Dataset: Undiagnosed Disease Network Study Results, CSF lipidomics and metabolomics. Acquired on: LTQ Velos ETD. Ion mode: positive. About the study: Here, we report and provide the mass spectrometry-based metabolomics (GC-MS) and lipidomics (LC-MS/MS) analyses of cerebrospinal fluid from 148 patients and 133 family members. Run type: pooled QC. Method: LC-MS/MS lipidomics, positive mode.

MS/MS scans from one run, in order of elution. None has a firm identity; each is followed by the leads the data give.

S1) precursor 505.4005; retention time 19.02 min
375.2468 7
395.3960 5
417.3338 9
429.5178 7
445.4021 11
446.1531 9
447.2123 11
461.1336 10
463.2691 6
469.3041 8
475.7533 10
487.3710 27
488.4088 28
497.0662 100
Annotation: Best ion formula, uncertain: C30H53N2O4+. A better scan would help confirm this. Much of the strong signal is not assigned to this ion.

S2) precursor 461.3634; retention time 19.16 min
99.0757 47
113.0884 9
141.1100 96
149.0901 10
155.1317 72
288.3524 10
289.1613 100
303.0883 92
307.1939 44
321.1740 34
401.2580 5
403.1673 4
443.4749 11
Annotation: Best ion formula, uncertain: C29H49O4+. A better scan would help confirm this. Much of the strong signal is not assigned to this ion.

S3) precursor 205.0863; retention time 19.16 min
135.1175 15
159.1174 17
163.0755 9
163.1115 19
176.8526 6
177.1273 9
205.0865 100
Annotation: Best ion formula, uncertain: C12H13O3+. A better scan would help confirm this.
